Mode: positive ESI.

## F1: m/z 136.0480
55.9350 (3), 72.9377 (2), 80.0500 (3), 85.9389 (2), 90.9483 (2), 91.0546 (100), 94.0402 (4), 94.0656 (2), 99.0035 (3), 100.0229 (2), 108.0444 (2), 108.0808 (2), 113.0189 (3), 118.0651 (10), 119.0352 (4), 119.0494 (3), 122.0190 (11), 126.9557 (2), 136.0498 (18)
Composition C4H7N3NaO+; not identified further. Another ion of the same compound would help confirm this. Eluted at 0.5 min.

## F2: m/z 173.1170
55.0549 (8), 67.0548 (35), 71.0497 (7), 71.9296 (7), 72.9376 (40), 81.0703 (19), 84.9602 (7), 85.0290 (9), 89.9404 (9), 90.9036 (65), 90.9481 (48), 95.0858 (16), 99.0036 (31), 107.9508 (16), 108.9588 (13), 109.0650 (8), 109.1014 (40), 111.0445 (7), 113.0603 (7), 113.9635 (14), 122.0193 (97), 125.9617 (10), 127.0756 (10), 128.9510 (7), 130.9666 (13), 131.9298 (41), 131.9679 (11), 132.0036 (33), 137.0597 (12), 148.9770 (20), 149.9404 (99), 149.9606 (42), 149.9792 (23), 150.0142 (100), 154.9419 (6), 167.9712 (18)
Precursor loses CH2O2 + H2O to 109.1014. Best ion formula, uncertain: C9H17O3+. Another ion of the same compound would help confirm this. Some main peaks are unassigned, so the spectrum may be mixed. Eluted at 0.9 min.

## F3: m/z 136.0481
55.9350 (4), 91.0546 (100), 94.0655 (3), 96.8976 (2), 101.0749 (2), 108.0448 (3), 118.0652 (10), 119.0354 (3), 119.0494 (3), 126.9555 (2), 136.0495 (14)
Composition C4H7N3NaO+; not identified further. Another ion of the same compound would help confirm this. Eluted at 1.2 min.

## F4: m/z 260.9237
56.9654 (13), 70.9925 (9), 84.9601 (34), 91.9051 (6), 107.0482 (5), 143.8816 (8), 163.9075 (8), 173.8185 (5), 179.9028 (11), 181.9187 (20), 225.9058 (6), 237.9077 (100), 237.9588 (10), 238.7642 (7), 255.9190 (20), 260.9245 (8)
Reads as inorganic or metal-containing ion. Eluted at 1.3 min.

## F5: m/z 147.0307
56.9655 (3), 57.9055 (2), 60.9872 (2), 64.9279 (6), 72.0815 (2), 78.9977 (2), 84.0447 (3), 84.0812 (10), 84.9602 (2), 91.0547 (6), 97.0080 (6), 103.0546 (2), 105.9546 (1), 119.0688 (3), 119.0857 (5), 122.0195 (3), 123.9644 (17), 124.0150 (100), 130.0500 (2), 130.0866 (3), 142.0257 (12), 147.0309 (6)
Unknown. Eluted at 1.6 min.

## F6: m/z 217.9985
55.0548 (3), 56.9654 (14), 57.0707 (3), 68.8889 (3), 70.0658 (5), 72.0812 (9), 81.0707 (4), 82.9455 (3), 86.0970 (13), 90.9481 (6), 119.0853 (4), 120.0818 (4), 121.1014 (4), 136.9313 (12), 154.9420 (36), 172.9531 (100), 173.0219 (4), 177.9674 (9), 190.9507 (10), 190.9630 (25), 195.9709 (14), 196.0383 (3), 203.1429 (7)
Reads as inorganic or metal-containing ion. Eluted at 2.1 min.

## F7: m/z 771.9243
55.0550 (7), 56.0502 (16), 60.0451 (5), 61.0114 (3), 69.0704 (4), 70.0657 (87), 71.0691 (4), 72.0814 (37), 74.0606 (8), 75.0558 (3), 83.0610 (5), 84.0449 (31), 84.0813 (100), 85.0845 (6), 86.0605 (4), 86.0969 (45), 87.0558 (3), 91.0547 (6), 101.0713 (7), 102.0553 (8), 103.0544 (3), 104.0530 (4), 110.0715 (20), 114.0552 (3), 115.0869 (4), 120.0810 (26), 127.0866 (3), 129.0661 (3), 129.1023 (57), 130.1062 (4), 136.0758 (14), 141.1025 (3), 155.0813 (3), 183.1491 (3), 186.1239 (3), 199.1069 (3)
By mass alone: 86.0969 C5H12N+, 84.0813 C5H10N+, 70.0657 C4H8N+. Often a marker: 86.0969 (leucine or isoleucine immonium), 84.0813 (lysine or pipecolate immonium), 70.0657 (proline immonium); isomers are possible. Eluted at 2.4 min.

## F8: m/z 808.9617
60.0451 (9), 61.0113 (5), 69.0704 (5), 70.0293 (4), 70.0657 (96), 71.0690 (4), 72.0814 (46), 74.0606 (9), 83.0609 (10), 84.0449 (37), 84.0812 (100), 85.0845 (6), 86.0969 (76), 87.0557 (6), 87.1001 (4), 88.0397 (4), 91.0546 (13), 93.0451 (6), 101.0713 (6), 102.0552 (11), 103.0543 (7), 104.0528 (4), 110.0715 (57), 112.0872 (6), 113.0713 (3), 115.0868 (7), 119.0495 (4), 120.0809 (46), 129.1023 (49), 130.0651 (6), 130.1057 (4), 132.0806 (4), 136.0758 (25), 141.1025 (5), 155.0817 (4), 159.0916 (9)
By mass alone: 86.0969 C5H12N+, 84.0812 C5H10N+, 70.0657 C4H8N+. Often a marker: 86.0969 (leucine or isoleucine immonium), 84.0812 (lysine or pipecolate immonium), 70.0657 (proline immonium); isomers are possible. Eluted at 2.4 min.

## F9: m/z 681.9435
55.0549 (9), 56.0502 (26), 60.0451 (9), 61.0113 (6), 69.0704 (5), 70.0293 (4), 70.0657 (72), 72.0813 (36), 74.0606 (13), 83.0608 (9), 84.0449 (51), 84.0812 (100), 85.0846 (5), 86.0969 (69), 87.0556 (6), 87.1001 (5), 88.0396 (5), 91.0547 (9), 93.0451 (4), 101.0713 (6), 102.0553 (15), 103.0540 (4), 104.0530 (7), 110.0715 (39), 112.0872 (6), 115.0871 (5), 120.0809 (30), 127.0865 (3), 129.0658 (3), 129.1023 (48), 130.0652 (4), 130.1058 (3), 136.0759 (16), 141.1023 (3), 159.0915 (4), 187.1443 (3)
By mass alone: 86.0969 C5H12N+, 84.0812 C5H10N+, 70.0657 C4H8N+. Often a marker: 86.0969 (leucine or isoleucine immonium), 84.0812 (lysine or pipecolate immonium), 70.0657 (proline immonium); isomers are possible. Eluted at 2.4 min.

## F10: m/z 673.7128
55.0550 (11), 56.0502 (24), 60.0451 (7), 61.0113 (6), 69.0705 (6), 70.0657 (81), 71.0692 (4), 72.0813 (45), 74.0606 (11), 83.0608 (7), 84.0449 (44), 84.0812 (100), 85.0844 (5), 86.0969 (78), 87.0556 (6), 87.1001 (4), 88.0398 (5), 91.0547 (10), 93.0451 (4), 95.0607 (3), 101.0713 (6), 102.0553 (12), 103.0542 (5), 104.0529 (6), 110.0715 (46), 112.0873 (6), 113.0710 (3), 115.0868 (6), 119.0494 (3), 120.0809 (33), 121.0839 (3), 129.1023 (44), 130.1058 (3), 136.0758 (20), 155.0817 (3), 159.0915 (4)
By mass alone: 86.0969 C5H12N+, 84.0812 C5H10N+, 70.0657 C4H8N+. Often a marker: 86.0969 (leucine or isoleucine immonium), 84.0812 (lysine or pipecolate immonium), 70.0657 (proline immonium); isomers are possible. Eluted at 2.5 min.

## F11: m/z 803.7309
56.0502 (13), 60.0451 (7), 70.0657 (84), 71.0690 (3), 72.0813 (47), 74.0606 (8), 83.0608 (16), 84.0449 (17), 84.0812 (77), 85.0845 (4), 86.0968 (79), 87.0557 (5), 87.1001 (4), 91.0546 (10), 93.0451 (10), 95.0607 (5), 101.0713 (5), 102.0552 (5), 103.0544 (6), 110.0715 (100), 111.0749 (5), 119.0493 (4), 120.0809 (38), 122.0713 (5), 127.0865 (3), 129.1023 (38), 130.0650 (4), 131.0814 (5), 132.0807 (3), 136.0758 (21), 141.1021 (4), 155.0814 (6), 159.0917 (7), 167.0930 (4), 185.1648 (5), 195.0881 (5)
By mass alone: 110.0715 C5H8N3+, 86.0968 C5H12N+, 70.0657 C4H8N+. Often a marker: 110.0715 (histidine immonium), 86.0968 (leucine or isoleucine immonium), 70.0657 (proline immonium); isomers are possible. Eluted at 2.5 min.

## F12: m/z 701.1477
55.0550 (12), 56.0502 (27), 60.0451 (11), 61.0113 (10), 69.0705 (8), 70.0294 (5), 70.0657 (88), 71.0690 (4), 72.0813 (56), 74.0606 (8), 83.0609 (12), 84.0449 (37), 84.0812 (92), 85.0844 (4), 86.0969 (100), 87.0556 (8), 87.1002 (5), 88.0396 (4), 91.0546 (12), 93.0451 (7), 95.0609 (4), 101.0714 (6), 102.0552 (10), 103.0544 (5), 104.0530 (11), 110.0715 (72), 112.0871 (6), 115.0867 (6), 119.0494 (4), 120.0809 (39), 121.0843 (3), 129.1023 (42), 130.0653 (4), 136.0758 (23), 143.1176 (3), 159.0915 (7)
By mass alone: 86.0969 C5H12N+, 84.0812 C5H10N+, 70.0657 C4H8N+. Often a marker: 86.0969 (leucine or isoleucine immonium), 84.0812 (lysine or pipecolate immonium), 70.0657 (proline immonium); isomers are possible. Tentative formulas, best first: C19H33N4O24+ (score 0.08, explains 94%). Eluted at 2.5 min.

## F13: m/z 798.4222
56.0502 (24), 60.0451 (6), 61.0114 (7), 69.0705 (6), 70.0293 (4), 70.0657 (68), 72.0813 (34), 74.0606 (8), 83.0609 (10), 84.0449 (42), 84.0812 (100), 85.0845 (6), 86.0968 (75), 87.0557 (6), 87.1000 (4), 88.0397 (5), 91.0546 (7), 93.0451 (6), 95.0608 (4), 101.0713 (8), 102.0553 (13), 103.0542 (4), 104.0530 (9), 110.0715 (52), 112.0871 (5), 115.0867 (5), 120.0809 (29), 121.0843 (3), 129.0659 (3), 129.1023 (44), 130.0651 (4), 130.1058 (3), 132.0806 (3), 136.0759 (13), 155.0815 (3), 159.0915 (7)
By mass alone: 86.0968 C5H12N+, 84.0812 C5H10N+, 70.0657 C4H8N+. Often a marker: 86.0968 (leucine or isoleucine immonium), 84.0812 (lysine or pipecolate immonium), 70.0657 (proline immonium); isomers are possible. Eluted at 2.5 min.

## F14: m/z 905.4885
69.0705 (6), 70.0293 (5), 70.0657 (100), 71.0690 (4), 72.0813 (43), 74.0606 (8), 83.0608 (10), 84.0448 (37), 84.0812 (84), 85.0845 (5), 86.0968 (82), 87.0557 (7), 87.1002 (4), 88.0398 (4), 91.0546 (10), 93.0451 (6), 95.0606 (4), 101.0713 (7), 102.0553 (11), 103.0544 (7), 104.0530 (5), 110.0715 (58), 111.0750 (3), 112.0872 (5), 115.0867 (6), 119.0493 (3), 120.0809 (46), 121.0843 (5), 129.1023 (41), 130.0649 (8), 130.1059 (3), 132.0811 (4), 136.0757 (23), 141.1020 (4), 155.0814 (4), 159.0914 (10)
Tentatively the lipid LPC 11:0;O (C19H40NO8P, [2M+Na]+). Another ion of the same compound would help confirm this. Eluted at 2.6 min.

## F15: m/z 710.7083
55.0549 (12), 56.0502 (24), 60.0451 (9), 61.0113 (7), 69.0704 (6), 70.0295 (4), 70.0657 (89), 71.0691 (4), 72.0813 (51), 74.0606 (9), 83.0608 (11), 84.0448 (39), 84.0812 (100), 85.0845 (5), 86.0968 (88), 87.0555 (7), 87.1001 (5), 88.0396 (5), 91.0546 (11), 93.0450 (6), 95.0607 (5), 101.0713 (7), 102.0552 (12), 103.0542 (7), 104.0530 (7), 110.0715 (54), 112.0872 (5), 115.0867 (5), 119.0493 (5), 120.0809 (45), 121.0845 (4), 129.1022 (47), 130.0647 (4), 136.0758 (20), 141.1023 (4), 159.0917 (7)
By mass alone: 86.0968 C5H12N+, 84.0812 C5H10N+, 70.0657 C4H8N+. Often a marker: 86.0968 (leucine or isoleucine immonium), 84.0812 (lysine or pipecolate immonium), 70.0657 (proline immonium); isomers are possible. Eluted at 2.6 min.

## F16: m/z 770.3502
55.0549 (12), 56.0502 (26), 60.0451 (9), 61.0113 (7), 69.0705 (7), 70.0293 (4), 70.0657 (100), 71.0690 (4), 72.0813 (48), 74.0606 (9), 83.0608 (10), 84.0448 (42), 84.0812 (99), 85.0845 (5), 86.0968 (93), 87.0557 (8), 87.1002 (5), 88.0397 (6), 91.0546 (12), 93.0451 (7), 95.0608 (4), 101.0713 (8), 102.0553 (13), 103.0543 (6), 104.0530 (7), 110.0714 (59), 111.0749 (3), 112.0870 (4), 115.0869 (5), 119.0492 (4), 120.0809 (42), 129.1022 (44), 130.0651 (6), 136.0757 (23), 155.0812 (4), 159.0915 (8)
By mass alone: 86.0968 C5H12N+, 84.0812 C5H10N+, 70.0657 C4H8N+. Often a marker: 86.0968 (leucine or isoleucine immonium), 84.0812 (lysine or pipecolate immonium), 70.0657 (proline immonium); isomers are possible. Eluted at 2.6 min.

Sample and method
Acquired on: Q Exactive Plus
Study design: Golden Syrian hamsters were infected with Leishmania donovani, some also given antibiotics (ABX), alongside naive controls. Liver, gut and spleen extracts were profiled by untargeted LC-MS to find metabolites perturbed by infection in each organ.
Method: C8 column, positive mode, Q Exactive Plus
Run type: blank
Study: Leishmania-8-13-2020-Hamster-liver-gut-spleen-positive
